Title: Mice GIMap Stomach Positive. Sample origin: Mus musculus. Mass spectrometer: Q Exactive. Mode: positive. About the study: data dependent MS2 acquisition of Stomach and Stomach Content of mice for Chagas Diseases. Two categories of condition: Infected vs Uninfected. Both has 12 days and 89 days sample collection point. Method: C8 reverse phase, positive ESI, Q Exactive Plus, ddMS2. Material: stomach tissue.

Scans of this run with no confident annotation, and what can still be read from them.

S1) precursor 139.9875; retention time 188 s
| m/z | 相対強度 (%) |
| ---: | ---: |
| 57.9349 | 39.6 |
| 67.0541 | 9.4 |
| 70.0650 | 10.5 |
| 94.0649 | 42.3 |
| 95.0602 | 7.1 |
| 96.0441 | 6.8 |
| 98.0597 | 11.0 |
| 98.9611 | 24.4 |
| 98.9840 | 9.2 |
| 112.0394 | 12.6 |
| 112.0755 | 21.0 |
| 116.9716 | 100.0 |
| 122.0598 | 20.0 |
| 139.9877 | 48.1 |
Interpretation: Unknown.

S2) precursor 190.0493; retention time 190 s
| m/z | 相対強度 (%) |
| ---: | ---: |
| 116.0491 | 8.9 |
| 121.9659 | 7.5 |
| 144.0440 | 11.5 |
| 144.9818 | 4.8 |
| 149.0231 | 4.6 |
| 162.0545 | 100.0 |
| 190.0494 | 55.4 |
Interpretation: Tentatively Kynurenic acid, O=C(O)c1cc(=O)c2ccccc2[nH]1 or a related isomer (C10H7NO3, [M+H]+). Likely class: Quinolines and derivatives. (p = 0.52).
Fragment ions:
  116.0491 C8H6N+ (C2H2O3 lost)
  144.0440 C9H6NO+ (CH2O2 lost)
  149.0231 C8H5O3+ (C2H3N lost)
  162.0545 C9H8NO2+ (CO lost)
  190.0494 C10H8NO3+ precursor
Structure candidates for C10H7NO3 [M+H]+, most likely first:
  Kynurenic acid, O=C(O)c1cc(=O)c2ccccc2[nH]1, p=0.39
  8-hydroxy-2-quinolinecarboxylic acid, O=C(O)c1ccc2cccc(O)c2n1, p=0.05
  not listed, p=0.56

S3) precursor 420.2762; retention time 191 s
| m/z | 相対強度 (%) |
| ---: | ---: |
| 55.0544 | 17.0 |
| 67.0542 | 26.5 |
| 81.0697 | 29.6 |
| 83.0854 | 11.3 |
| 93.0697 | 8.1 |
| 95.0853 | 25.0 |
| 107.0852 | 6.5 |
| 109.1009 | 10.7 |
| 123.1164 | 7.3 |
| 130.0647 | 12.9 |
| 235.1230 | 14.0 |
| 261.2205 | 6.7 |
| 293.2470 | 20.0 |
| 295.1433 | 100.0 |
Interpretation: Low-mass fragments fit 130.0647 C9H8N+, 123.1164 C9H15+, 109.1009 C8H13+, 107.0852 C8H11+, 95.0853 C7H11+, 93.0697 C7H9+, 83.0854 C6H11+, 81.0697 C6H9+, 67.0542 C5H7+, 55.0544 C4H7+. Candidate ion formulas, none certain: C21H42NO5S+ (100% of fragment height); C24H39ClN3O+ (89% of fragment height).

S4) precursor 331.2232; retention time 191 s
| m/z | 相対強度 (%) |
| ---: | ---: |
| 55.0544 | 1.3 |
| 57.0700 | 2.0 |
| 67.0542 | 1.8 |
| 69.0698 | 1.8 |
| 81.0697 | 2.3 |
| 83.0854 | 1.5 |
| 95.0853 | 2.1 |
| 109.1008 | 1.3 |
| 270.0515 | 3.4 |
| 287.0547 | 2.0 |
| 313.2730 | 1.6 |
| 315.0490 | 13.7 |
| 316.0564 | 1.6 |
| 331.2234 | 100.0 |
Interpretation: Tentative composition C19H32NaO3+.

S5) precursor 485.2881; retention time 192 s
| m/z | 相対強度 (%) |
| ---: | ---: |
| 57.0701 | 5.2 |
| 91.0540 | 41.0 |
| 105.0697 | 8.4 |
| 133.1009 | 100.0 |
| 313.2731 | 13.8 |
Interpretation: Likely CCCc1ccc(C2OC(C(O)CO)C3OC(c4ccc(CCC)cc4)OC(CCC)C3O2)cc1 (C29H40O6, [M+H]+). Likely class: Benzene and substituted derivatives. (p = 0.86).
Fragment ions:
  57.0701 C4H9+
  91.0540 C7H7+ benzyl/tropylium
  105.0697 C8H9+
  133.1009 C10H13+
Structure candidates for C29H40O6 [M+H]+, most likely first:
  CCCc1ccc(C2OC(C(O)CO)C3OC(c4ccc(CCC)cc4)OC(CCC)C3O2)cc1, p=0.86
  not listed, p=0.14

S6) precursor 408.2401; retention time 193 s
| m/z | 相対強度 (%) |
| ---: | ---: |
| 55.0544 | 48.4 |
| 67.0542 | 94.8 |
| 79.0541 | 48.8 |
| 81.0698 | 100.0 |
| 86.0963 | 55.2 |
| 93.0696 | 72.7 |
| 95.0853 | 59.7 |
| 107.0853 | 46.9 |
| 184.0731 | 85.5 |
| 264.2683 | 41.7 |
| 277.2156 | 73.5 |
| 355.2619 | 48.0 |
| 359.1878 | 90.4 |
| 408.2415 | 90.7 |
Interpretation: Candidate ion formulas, none certain: C19H38NO6S+ (95% of fragment height); C22H35ClN3O2+ (94% of fragment height). Assuming C19H38NO6S+: fragments: 359.1878 C18H31O5S+, 277.2156 C18H29O2+, 264.2683 C18H34N+, 107.0853 C8H11+, 95.0853 C7H11+, 93.0696 C7H9+, 86.0963 C5H12N+, 81.0698 C6H9+, 79.0541 C6H7+, 67.0542 C5H7+, 55.0544 C4H7+.

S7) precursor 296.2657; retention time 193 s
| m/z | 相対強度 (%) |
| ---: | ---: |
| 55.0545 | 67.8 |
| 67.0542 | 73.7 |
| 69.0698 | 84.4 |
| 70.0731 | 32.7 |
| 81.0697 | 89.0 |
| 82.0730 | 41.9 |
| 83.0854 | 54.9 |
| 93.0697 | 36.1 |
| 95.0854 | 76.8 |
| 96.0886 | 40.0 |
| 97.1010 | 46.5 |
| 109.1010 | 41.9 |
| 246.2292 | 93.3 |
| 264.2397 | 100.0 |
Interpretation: Ion formula C19H35O2+; adduct and structure open. Likely class: Fatty Acyls. The selected precursor is its M+1 isotope peak. (p = 0.98)

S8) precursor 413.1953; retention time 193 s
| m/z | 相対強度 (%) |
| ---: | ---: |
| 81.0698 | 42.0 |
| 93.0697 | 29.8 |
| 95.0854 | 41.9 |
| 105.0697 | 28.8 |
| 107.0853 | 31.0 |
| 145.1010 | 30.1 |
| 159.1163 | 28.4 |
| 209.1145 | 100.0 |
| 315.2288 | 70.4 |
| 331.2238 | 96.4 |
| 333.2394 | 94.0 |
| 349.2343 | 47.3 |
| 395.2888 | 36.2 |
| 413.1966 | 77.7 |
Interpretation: C19H34NaO6S+; most likely C19H34O6S as [M+Na]+. No structure assigned. (p = 0.73).
Fragment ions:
  81.0698 C6H9+
  93.0697 C7H9+
  95.0854 C7H11+
  105.0697 C8H9+
  107.0853 C8H11+
  145.1010 C11H13+
  159.1163 C12H15+
  209.1145 C10H18NaO3+
  315.2288 C19H32NaO2+ (H2O4S lost)
  331.2238 C19H32NaO3+ (H2O3S lost)
  333.2394 C19H34NaO3+ (SO3 lost)
  349.2343 C19H34NaO4+ (O2S lost)
  413.1966 C19H34NaO6S+ precursor

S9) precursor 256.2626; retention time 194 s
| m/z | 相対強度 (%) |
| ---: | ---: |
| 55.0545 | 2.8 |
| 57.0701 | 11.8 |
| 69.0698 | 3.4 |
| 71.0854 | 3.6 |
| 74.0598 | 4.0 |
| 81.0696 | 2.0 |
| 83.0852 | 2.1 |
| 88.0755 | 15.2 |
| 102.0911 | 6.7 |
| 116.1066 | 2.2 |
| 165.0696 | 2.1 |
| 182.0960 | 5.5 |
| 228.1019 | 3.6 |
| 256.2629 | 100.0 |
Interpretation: [M+H]+ of C16H33NO; probably Palmitamide, CCCCCCCCCCCCCCCC(N)=O or a near isomer. Likely class: Fatty Acyls. (p = 0.84).
Fragment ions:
  55.0545 C4H7+
  57.0701 C4H9+
  69.0698 C5H9+
  71.0854 C5H11+
  74.0598 C3H8NO+
  81.0696 C6H9+
  83.0852 C6H11+
  88.0755 C4H10NO+
  102.0911 C5H12NO+
  116.1066 C6H14NO+
  256.2629 C16H34NO+ precursor
Structure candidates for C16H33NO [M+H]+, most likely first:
  Palmitamide, CCCCCCCCCCCCCCCC(N)=O, p=0.84
  not listed, p=0.16

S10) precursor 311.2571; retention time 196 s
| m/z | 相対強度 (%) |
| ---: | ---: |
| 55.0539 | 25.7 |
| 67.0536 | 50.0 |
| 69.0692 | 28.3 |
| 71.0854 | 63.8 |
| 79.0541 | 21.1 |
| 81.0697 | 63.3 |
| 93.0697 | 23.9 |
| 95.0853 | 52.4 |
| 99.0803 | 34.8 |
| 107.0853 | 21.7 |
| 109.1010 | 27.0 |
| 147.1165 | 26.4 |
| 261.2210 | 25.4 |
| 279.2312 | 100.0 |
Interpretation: Tentatively the lipid FA 18:2;O methyl ester (C19H34O3, [M+H]+). (p = 0.66).
Fragment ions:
  55.0539 C4H7+
  67.0536 C5H7+
  69.0692 C5H9+
  71.0854 C5H11+
  79.0541 C6H7+
  81.0697 C6H9+
  93.0697 C7H9+
  95.0853 C7H11+
  99.0803 C6H11O+
  107.0853 C8H11+
  109.1010 C8H13+
  147.1165 C11H15+
  261.2210 C18H29O+ (CH6O2 lost)
  279.2312 C18H31O2+ (CH4O lost)

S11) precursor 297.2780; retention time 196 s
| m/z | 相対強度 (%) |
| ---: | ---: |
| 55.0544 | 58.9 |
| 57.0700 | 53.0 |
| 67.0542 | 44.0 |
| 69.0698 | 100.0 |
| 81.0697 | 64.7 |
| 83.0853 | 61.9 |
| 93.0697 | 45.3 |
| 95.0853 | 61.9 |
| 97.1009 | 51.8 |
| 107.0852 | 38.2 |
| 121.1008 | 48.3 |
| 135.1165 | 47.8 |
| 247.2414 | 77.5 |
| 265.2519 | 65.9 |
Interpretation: Tentatively the lipid FA 18:1 methyl ester (C19H36O2, [M+H]+). (p = 0.65).
Fragment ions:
  55.0544 C4H7+
  57.0700 C4H9+
  67.0542 C5H7+
  69.0698 C5H9+
  81.0697 C6H9+
  83.0853 C6H11+
  93.0697 C7H9+
  95.0853 C7H11+
  97.1009 C7H13+
  107.0852 C8H11+
  121.1008 C9H13+
  135.1165 C10H15+
  247.2414 C18H31+ (CH6O2 lost)
  265.2519 C18H33O+ (CH4O lost)

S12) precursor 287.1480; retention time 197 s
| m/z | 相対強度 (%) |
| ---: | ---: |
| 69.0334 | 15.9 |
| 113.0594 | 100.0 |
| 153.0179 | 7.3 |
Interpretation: C14H23O6+; most likely C14H22O6 as [M+H]+. No structure assigned. (p = 0.86).
Fragment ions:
  69.0334 C4H5O+
  113.0594 C6H9O2+
  153.0179 C7H5O4+
Structure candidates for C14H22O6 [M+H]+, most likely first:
  C=C(C)C(=O)OCCOCCOCCOC(=O)C(=C)C, p=0.55
  C=C(C)C(=O)OC(C)OCCOC(C)OC(=O)C(=C)C, p=0.07
  not listed, p=0.38

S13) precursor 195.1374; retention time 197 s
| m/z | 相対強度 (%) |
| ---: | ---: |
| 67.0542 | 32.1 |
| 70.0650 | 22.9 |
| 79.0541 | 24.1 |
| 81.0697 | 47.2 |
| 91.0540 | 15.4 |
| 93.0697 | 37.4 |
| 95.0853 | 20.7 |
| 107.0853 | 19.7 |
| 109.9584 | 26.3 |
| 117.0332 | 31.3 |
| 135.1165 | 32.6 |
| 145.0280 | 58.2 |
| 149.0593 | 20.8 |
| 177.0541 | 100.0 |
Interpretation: Neutral losses: C2H4O2 to 135.1165. Low-mass fragments fit 135.1165 C10H15+, 107.0853 C8H11+, 95.0853 C7H11+, 93.0697 C7H9+, 91.0540 C7H7+, 81.0697 C6H9+, 79.0541 C6H7+, 67.0542 C5H7+. Possible markers: 91.0540 (benzyl or tropylium).

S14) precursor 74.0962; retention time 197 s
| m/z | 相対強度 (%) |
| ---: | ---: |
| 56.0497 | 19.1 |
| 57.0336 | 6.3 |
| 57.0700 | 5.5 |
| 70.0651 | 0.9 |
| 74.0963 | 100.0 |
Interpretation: Tentative composition C4H12N+.

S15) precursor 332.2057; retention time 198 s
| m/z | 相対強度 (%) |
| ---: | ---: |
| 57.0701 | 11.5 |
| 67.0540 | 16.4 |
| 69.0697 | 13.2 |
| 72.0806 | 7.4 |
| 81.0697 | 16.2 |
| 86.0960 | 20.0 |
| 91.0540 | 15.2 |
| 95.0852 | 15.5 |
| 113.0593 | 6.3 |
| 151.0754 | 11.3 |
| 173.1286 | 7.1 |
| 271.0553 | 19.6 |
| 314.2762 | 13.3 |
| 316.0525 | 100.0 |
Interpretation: Tentative composition C16H30NO6+. This scan alone may not settle the call.

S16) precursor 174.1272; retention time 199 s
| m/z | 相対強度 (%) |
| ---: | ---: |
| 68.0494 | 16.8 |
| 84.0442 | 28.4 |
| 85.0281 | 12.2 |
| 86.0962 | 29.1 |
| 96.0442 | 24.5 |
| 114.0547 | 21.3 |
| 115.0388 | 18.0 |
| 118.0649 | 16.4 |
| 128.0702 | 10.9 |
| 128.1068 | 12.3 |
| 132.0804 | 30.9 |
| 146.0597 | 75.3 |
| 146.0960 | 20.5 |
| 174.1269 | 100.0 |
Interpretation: Ion formula C12H16N+; adduct and structure open.

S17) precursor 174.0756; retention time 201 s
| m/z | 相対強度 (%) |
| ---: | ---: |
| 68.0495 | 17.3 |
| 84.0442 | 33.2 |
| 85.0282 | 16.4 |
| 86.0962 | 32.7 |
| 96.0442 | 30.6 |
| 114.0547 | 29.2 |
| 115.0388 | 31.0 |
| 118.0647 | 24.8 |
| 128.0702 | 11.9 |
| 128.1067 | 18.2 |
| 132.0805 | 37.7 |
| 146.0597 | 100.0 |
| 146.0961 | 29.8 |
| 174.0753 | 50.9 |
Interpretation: Ion formula C7H12NO4+; adduct and structure open. (p = 1.00).
Fragment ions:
  68.0495 C4H6N+
  84.0442 C4H6NO+ (C3H6O3 lost)
  85.0282 C4H5O2+ (C3H7NO2 lost)
  86.0962 C5H12N+ (C2O4 lost)
  96.0442 C5H6NO+ (C2H6O3 lost)
  114.0547 C5H8NO2+ (C2H4O2 lost)
  115.0388 C5H7O3+ (C2H5NO lost)
  128.0702 C6H10NO2+ (CH2O2 lost)
  174.0753 C7H12NO4+ precursor

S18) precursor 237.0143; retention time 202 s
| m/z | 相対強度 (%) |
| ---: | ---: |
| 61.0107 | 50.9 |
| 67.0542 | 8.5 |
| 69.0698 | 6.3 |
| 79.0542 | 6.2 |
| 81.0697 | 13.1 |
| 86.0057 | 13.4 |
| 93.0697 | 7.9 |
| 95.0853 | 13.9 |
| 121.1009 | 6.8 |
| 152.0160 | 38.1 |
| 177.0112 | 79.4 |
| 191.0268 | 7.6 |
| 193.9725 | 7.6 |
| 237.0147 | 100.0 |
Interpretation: Tentatively 2-(4,5-dihydro-1,3-thiazol-2-yl)-1,3-benzothiazol-6-ol, Oc1ccc2nc(C3=NCCS3)sc2c1 (C10H8N2OS2, [M+H]+). Likely class: Benzothiazoles. (p = 0.51).
Fragment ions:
  61.0107 C2H5S+
  79.0542 C6H7+
  86.0057 C3H4NS+
  152.0160 C7H6NOS+ (C3H3NS lost)
  177.0112 C8H5N2OS+ (C2H4S lost)
  191.0268 C9H7N2OS+ (CH2S lost)
  237.0147 C10H9N2OS2+ precursor
Structure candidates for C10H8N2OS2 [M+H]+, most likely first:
  2-(4,5-dihydro-1,3-thiazol-2-yl)-1,3-benzothiazol-6-ol, Oc1ccc2nc(C3=NCCS3)sc2c1, p=0.51
  2-(4,5-dihydro-1,3-thiazol-2-yl)-1,2-benzothiazol-3-one, O=c1c2ccccc2sn1C1=NCCS1, p=0.04
  2-(4,5-dihydro-1,3-thiazol-2-yl)-1,3-benzothiazol-4-ol, Oc1cccc2sc(C3=NCCS3)nc12, p=0.04
  not listed, p=0.41

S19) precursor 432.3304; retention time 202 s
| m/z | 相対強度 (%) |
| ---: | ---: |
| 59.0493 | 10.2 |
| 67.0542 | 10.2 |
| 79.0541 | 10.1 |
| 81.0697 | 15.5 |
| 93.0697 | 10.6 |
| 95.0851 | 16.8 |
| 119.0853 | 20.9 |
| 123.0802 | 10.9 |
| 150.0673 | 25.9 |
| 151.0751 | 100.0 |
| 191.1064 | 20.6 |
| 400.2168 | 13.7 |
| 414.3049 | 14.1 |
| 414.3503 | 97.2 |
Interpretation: Tentative composition C23H46NO6+. Another ion of the same compound would help confirm this. (p = 0.63).
Fragment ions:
  59.0493 C3H7O+
  67.0542 C5H7+
  79.0541 C6H7+
  81.0697 C6H9+
  93.0697 C7H9+
  95.0851 C7H11+
  119.0853 C9H11+
  123.0802 C8H11O+
  150.0673 C9H10O2+•
  151.0751 C9H11O2+
  191.1064 C12H15O2+

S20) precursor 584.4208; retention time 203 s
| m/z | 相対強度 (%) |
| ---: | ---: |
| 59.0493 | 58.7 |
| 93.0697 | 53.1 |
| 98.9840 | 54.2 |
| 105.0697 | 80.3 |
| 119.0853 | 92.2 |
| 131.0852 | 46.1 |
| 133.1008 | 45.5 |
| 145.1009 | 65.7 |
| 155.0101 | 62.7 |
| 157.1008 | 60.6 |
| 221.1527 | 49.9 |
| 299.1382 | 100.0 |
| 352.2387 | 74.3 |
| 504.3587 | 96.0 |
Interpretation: Low-mass fragments fit 157.1008 C12H13+, 145.1009 C11H13+, 133.1008 C10H13+, 131.0852 C10H11+, 119.0853 C9H11+, 105.0697 C8H9+, 93.0697 C7H9+, 59.0493 C3H7O+.

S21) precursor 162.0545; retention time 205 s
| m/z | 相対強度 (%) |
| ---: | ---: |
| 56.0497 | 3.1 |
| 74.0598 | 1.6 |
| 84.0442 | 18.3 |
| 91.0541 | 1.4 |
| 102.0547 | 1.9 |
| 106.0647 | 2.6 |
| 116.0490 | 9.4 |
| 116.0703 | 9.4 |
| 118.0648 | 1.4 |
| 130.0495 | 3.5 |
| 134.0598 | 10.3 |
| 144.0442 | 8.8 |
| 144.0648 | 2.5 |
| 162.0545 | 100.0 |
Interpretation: C9H8NO2+; most likely C9H7NO2 as [M+H]+. No structure assigned.

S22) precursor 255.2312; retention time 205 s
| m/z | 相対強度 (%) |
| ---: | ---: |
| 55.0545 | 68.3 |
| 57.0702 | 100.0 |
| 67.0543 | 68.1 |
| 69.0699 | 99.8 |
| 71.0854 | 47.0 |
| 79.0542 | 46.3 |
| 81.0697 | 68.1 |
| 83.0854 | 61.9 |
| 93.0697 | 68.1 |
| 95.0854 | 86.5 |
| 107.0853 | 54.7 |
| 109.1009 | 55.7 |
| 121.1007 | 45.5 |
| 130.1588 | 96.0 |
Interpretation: Low-mass fragments fit 109.1009 C8H13+, 95.0854 C7H11+, 83.0854 C6H11+, 81.0697 C6H9+, 71.0854 C5H11+, 69.0699 C5H9+, 67.0543 C5H7+, 57.0702 C4H9+, 55.0545 C4H7+.

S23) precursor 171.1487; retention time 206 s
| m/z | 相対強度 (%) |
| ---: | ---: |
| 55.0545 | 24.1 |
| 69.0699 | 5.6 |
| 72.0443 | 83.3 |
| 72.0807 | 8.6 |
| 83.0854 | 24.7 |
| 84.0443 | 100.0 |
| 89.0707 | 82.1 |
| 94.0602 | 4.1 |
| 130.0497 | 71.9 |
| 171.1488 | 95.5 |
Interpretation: C9H19N2O+; most likely C9H18N2O as [M+H]+. No structure assigned. (p = 0.80).
Fragment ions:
  55.0545 C4H7+
  69.0699 C5H9+
  72.0443 C3H6NO+ (C6H13N lost)
  72.0807 C4H10N+ (C5H9NO lost)
  83.0854 C6H11+ (C3H8N2O lost)
  84.0443 C4H6NO+ (C5H13N lost)
  89.0707 C3H9N2O+ (C6H10 lost)
  171.1488 C9H19N2O+ precursor

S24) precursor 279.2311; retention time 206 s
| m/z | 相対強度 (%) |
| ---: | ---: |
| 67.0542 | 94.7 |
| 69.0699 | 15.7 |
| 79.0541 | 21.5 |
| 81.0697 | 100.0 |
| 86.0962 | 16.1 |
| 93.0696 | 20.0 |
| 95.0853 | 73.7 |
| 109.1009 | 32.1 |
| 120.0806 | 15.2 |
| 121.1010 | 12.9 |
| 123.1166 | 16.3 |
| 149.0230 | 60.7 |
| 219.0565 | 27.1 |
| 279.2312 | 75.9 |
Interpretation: Low-mass fragments fit 123.1166 C9H15+, 121.1010 C9H13+, 109.1009 C8H13+, 95.0853 C7H11+, 93.0696 C7H9+, 86.0962 C5H12N+, 81.0697 C6H9+, 79.0541 C6H7+, 69.0699 C5H9+, 67.0542 C5H7+. Possible markers: 86.0962 (leucine or isoleucine immonium).

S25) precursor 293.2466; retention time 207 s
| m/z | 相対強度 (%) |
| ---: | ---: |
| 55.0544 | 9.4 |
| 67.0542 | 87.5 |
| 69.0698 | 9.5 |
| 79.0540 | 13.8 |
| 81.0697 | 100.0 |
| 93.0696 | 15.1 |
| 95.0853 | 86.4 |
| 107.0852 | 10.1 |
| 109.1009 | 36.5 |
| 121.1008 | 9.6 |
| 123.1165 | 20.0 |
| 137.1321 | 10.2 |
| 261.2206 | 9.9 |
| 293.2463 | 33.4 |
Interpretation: Tentatively the lipid FA 18:3 methyl ester (C19H32O2, [M+H]+). (p = 0.59).
Fragment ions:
  55.0544 C4H7+
  67.0542 C5H7+
  69.0698 C5H9+
  79.0540 C6H7+
  81.0697 C6H9+
  93.0696 C7H9+
  95.0853 C7H11+
  107.0852 C8H11+
  109.1009 C8H13+
  121.1008 C9H13+
  123.1165 C9H15+
  137.1321 C10H17+
  261.2206 C18H29O+ (CH4O lost)
  293.2463 C19H33O2+ precursor

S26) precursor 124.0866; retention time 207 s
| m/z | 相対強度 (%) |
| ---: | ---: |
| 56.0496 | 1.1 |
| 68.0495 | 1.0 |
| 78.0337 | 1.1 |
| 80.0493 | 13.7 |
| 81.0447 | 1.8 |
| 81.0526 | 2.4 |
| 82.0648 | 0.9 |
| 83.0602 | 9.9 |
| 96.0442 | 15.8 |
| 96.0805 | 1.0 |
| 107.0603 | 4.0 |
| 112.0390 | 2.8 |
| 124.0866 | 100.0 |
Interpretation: Ion formula C6H10N3+; adduct and structure open. (p = 1.00).
Fragment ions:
  56.0496 C3H6N+ (C3H4N2 lost)
  68.0495 C4H6N+ (C2H4N2 lost)
  78.0337 C5H4N+ (CH6N2 lost)
  80.0493 C5H6N+ (CH4N2 lost)
  81.0447 C4H5N2+ (C2H5N lost)
  82.0648 C5H8N+ (CH2N2 lost)
  83.0602 C4H7N2+ (C2H3N lost)
  107.0603 C6H7N2+ (NH3 lost)
  124.0866 C6H10N3+ precursor

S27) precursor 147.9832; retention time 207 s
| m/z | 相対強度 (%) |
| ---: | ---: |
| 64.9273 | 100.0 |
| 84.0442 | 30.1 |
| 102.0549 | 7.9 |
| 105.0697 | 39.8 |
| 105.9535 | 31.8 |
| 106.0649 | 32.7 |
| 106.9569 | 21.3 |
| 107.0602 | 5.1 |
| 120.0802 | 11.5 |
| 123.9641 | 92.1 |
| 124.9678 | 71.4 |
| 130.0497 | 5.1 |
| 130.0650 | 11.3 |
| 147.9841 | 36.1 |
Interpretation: Reads as inorganic or metal-containing ion. (p = 0.80)

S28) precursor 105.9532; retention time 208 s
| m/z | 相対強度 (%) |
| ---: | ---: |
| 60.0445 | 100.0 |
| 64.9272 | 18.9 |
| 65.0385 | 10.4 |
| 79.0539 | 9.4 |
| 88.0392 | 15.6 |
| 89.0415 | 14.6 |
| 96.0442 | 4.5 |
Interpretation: No annotation.

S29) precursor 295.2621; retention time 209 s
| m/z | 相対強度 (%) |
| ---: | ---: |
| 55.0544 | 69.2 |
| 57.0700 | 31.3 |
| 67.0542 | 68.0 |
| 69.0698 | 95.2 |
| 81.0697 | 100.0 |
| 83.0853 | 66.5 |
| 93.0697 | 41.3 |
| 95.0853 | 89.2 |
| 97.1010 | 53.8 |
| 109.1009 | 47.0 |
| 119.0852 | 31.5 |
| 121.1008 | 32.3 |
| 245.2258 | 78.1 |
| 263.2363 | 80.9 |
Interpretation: Tentatively the lipid FA 18:1;O methyl ester (C19H36O3, [M+H-H2O]+). (p = 0.66).
Fragment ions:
  55.0544 C4H7+
  57.0700 C4H9+
  67.0542 C5H7+
  69.0698 C5H9+
  81.0697 C6H9+
  83.0853 C6H11+
  93.0697 C7H9+
  95.0853 C7H11+
  97.1010 C7H13+
  109.1009 C8H13+
  119.0852 C9H11+
  121.1008 C9H13+
  245.2258 C18H29+ (CH6O2 lost)
  263.2363 C18H31O+ (CH4O lost)
